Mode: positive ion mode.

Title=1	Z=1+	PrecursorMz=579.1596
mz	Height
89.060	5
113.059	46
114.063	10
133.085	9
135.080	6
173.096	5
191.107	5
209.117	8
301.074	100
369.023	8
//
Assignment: Composition C36H30NaO2P2+; not identified further. This ion alone may not settle the call. Retention 3.8 min.

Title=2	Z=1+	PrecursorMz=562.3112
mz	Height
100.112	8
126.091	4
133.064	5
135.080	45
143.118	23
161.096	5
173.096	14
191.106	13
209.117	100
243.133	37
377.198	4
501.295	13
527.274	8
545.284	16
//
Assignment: Losses from the precursor: NH3 to 545.284. Tentative formulas, best first: C29H44N3O8+, score 0.75. Under C29H44N3O8+: assigned ions: 545.284 C29H41N2O8+, 527.274 C29H39N2O7+, 501.295 C28H41N2O6+, 243.133 C11H19N2O4+, 209.117 C12H17O3+, 191.106 C12H15O2+, 173.096 C12H13O+, 161.096 C11H13O+, 143.118 C7H15N2O+, 135.080 C9H11O+, 133.064 C9H9O+, 126.091 C7H12NO+, 100.112 C6H14N+. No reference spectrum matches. Retention 3.9 min.

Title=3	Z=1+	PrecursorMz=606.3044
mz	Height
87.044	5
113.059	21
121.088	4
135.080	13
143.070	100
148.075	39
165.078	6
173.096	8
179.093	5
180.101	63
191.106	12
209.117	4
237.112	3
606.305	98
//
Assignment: Low-mass fragments fit 143.070 C7H11O3+, 135.080 C9H11O+, 113.059 C6H9O2+. Tentative formulas, best first: C35H44NO8+, score 0.42. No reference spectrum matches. Retention 4.0 min.

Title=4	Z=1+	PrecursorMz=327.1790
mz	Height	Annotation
87.044	4	C4H7O2+
89.060	15	C4H9O2+
113.060	15	C6H9O2+
121.101	29	C9H13+
123.117	7	C9H15+
131.085	7	C10H11+ (C7H16O6 lost)
133.086	13	C6H13O3+ (C11H14O3 lost)
149.096	37	C10H13O+ (C7H14O5 lost)
177.055	7	C10H9O3+ (C7H18O3 lost)
177.091	43	C11H13O2+ (C6H14O4 lost)
193.122	18	C12H17O2+ (C5H10O4 lost)
195.101	4	C11H15O3+ (C6H12O3 lost)
221.117	7	C13H17O3+ (C4H10O3 lost)
239.127	100	C13H19O4+ (C4H8O2 lost)
//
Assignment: Ion C17H27O6+, likely [M+H]+ of C17H26O6; structure open. Retention 4.2 min.
Candidates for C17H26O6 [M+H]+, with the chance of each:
  CC1CC=CC(=O)OCCOCCOCCOC(=O)C=CCC1 (0.36)
  1,4,7,10-tetraoxacyclohenicosa-12,19-diene-11,21-dione, O=C1C=CCCCCCC=CC(=O)OCCOCCOCCO1 (0.20)
  none of these (0.44)

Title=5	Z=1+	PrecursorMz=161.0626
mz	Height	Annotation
89.042	100	C4H9S+ (C3H4O2 lost)
91.054	11	C7H7+ (H6O2S lost)
119.049	24
161.063	31	C7H13O2S+ precursor
//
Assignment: Tentative composition C7H13O2S+. Retention 4.4 min.
Candidates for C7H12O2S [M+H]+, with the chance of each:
  2-ethylsulfanylethyl prop-2-enoate, C=CC(=O)OCCSCC (0.11)
  none of these (0.89)

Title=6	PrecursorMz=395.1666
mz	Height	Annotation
95.085	4	C7H11+
105.070	4	C8H9+
113.060	35	C6H9O2+
114.062	4
121.065	5	C8H9O+
123.080	12	C8H11O+
133.064	10	C9H9O+
135.080	4	C9H11O+
143.070	3	C7H11O3+
177.065	3
177.091	11	C11H13O2+
221.118	3
309.130	26	C14H22NaO6+ (C4H6O2 lost)
395.166	100	C18H28NaO8+ precursor
//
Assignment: Ion C18H28NaO8+, likely [M+Na]+ of C18H28O8; structure open. Retention 4.5 min.

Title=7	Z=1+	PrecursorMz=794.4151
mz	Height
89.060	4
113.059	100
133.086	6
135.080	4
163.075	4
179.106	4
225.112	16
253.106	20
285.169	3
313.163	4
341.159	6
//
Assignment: Low-mass fragments fit 133.086 C6H13O3+, 113.059 C6H9O2+. No formula scored well. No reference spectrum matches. Retention 4.6 min.

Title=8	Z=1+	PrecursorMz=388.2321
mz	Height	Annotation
113.059	100	C6H9O2+
123.080	23	C8H11O+
124.084	12
135.044	41	C8H7O2+
135.080	19	C9H11O+
143.070	70	C7H11O3+
169.086	20	C9H13O3+
170.089	14
173.096	82	C12H13O+
178.086	25	C10H12NO2+
213.111	20	C11H17O4+ (C8H17NO3 lost)
214.115	22
277.143	20	C16H21O4+ (C3H13NO3 lost)
346.200	14
//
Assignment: Tentative composition C19H34NO7+. This scan alone may not settle the call. Retention 4.6 min.

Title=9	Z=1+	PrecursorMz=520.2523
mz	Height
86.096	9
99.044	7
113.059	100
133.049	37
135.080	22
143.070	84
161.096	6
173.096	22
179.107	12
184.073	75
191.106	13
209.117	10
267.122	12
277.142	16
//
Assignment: Tentative formulas, best first: C27H38NO9+, score 0.80. Under C27H38NO9+: fragment formulas: 277.142 C16H21O4+, 267.122 C14H19O5+, 209.117 C12H17O3+, 191.106 C12H15O2+, 179.107 C11H15O2+, 173.096 C12H13O+, 161.096 C11H13O+, 143.070 C7H11O3+, 135.080 C9H11O+, 133.049 C5H9O4+, 113.059 C6H9O2+, 99.044 C5H7O2+. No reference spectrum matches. Retention 4.7 min.

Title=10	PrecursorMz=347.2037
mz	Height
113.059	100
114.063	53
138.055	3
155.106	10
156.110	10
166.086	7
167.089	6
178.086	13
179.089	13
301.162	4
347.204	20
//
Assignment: Composition C20H28NO4+; not identified further. The selected precursor is its M+1 isotope peak. Retention 4.8 min.

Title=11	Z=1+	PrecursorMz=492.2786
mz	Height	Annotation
101.060	14	C5H9O2+
113.059	100	C6H9O2+
115.075	5	C6H11O2+
121.101	7	C9H13+
135.080	8	C9H11O+
152.070	5	C8H10NO2+
169.086	5	C9H13O3+
180.101	11	C10H14NO2+
181.105	8
182.107	4
223.133	6	C13H19O3+
257.138	10	C13H21O5+
387.201	16	C19H31O8+ (C4H11NO2 lost)
492.284	10	C23H42NO10+ precursor
//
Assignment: Tentative composition C23H42NO10+. This ion alone may not settle the call. Retention 4.8 min.

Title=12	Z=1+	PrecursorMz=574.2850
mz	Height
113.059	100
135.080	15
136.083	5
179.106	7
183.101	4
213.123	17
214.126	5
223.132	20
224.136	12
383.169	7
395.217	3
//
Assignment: Low-mass fragments fit 135.080 C9H11O+, 113.059 C6H9O2+. No formula scored well. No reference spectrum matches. Retention 4.8 min.

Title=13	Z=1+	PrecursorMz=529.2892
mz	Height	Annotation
88.039	4	C3H6NO2+
121.064	9	C8H9O+
135.080	34	C9H11O+
161.096	7	C11H13O+
179.106	69	C11H15O2+
183.101	11	C10H15O3+
213.123	100	C10H17N2O3+
223.132	29	C13H19O3+
307.164	4
347.196	9	C19H27N2O4+ (C10H14O3 lost)
351.191	7	C18H27N2O5+ (C11H14O2 lost)
391.222	4	C21H31N2O5+ (C8H10O2 lost)
395.217	33	C20H31N2O6+ (C9H10O lost)
529.291	5	C29H41N2O7+ precursor
//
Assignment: Ion C29H41N2O7+, likely [M+H]+ of C29H40N2O7; structure open. Retention 4.8 min.

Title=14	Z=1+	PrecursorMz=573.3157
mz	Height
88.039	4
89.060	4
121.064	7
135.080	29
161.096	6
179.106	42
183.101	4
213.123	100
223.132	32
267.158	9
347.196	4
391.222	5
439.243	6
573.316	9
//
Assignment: Low-mass fragments fit 135.080 C9H11O+, 121.064 C8H9O+. Tentative formulas, best first: C31H45N2O8+, score 0.34. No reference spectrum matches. Retention 4.9 min.

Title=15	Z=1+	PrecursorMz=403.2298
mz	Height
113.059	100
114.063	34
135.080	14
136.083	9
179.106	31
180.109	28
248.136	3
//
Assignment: Tentative composition C23H32NO5+. The selected precursor is its M+1 isotope peak. Retention 5.0 min.

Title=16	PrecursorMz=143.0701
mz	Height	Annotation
79.018	36	C5H3O+ (C2H8O2 lost)
87.044	28	C4H7O2+ (C3H4O lost)
88.023	14
98.060	2
143.070	100	C7H11O3+ precursor
//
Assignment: Ion C7H11O3+, likely [M+H]+ of C7H10O3; structure open. Retention 5.1 min.
Candidates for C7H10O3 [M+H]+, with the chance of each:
  Glycidyl methacrylate, C=C(C)C(=O)OCC1CO1 (0.25)
  C#CCOC(=O)CC(C)O (in silico) (0.13)
  none of these (0.62)

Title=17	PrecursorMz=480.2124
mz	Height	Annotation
91.054	100	C7H7+
116.107	12
135.044	17	C8H7O2+
135.104	15
143.070	26	C7H11O3+
167.025	20	C9H8ClO+
173.096	33	C12H13O+
227.083	10	C12H16ClO2+
277.142	8	C16H21O4+
282.124	16	C15H21ClNO2+ (C10H14O4 lost)
296.140	11	C16H23ClNO2+ (C9H12O4 lost)
352.203	61	C20H31ClNO2+ (C5H4O4 lost)
388.174	9	C21H26NO6+ (C4H9Cl lost)
444.265	68
//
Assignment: Composition C25H35ClNO6+; not identified further. Class: Benzene and substituted derivatives. This scan alone may not settle the call. Retention 5.1 min.

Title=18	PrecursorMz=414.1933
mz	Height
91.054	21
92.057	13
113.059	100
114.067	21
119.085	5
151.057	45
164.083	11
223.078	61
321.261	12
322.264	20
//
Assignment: Low-mass fragments fit 119.085 C9H11+, 113.059 C6H9O2+, 91.054 C7H7+. Tentative formulas, best first: C20H32NO6S+, score 0.32. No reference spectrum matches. Retention 5.1 min.

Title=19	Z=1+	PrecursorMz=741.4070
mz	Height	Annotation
113.060	6	C6H9O2+
154.078	4
371.023	57
372.026	6
373.019	12
382.198	100	C21H29NNaO4+
//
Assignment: Tentative composition C42H58N2NaO8+. Retention 5.2 min.

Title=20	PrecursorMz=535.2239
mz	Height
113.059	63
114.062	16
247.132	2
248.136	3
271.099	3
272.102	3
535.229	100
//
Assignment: Low-mass fragments fit 113.059 C6H9O2+. Tentative formulas, best first: C24H36N2NaO10+, score 0.13. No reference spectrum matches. Retention 5.2 min.

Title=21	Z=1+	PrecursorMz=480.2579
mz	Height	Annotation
113.059	100	C6H9O2+
127.075	8	C7H11O2+
262.143	15	C15H20NO3+
434.216	38	C23H32NO7+ (C2H6O lost)
452.227	36	C23H34NO8+ (C2H4 lost)
480.258	5	C25H38NO8+ precursor
//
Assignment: Tentative composition C25H38NO8+. Retention 5.3 min.

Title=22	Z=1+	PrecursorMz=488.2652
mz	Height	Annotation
83.085	6	C6H11+
107.049	4	C7H7O+
113.059	100	C6H9O2+
131.070	8	C6H11O3+
135.080	44	C9H11O+
137.059	16	C8H9O2+
143.070	21	C7H11O3+
161.096	17	C11H13O+
177.091	11	C11H13O2+
179.106	42	C11H15O2+
225.130	27
297.151	13
343.190	22	C21H27O4+ (C6H11NO3 lost)
371.023	4
//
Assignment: Tentative composition C27H38NO7+. This scan alone may not settle the call. Retention 5.5 min.

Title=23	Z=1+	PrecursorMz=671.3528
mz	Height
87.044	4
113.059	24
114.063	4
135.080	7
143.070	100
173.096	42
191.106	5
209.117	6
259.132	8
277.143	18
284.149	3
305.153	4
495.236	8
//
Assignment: Low-mass fragments fit 143.070 C7H11O3+, 135.080 C9H11O+, 113.059 C6H9O2+. Tentative formulas, best first: C36H51N2O10+, score 0.11. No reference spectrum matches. Retention 5.5 min.

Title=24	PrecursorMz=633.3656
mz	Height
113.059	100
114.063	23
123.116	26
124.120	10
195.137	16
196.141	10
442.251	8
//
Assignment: Tentative composition C31H54NO12+. The selected precursor is its M+1 isotope peak. Retention 5.5 min.

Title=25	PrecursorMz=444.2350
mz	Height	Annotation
87.044	27	C4H7O2+
113.059	100	C6H9O2+
127.075	14	C7H11O2+
221.117	4	C13H17O3+
//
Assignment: Tentative composition C25H34NO6+. This scan alone may not settle the call. Retention 5.7 min.

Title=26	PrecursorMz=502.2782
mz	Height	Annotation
85.101	17	C6H13+
89.059	93
113.059	100	C6H9O2+
121.064	66	C8H9O+
133.085	66
135.080	21	C9H11O+
165.091	45	C10H13O2+
177.112	17
179.106	16	C11H15O2+
247.205	17	C17H27O+
291.231	33	C19H31O2+
311.220	16	C18H31O4+ (C10H9NO3 lost)
359.206	42	C18H31O7+ (C10H9N lost)
485.346	19
//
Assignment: Tentative composition C28H40NO7+. Retention 5.7 min.

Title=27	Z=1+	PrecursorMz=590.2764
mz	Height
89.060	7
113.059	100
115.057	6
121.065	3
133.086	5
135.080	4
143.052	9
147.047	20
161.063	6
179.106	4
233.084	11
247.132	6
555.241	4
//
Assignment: Tentative formulas, best first: C31H44NO8S+, score 0.59. Under C31H44NO8S+: fragments: 247.132 C15H19O3+, 233.084 C10H17O4S+, 179.106 C11H15O2+, 161.063 C7H13O2S+, 147.047 C6H11O2S+, 143.052 C7H11OS+, 115.057 C6H11S+, 113.059 C6H9O2+. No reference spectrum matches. Retention 5.8 min.

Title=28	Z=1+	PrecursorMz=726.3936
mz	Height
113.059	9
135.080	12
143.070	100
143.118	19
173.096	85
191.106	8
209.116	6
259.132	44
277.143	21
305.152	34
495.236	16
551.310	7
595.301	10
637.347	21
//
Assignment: Low-mass fragments fit 143.118 C7H15N2O+, 143.070 C7H11O3+, 135.080 C9H11O+, 113.059 C6H9O2+. Tentative formulas, best first: C39H56N3O10+, score 0.11. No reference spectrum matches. Retention 5.8 min.

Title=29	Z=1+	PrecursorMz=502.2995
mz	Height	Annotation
113.059	77	C6H9O2+
127.075	100	C7H11O2+
283.153	13	C15H23O5+
297.168	4
//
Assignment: Tentative composition C25H44NO9+. Retention 6.0 min.

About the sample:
Species: Homo sapiens
Instrument: Q Exactive
Study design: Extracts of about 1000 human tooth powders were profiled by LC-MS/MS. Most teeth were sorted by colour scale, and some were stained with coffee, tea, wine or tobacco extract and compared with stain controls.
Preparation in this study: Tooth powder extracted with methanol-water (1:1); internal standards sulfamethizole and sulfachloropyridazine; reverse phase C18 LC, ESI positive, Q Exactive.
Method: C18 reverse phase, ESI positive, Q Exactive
Clinical group: no disease reported
Extract: methanol-water (1:1)
Material: tooth powder
Project: phase2 1000 teeth
Tags: Teeth, Stains
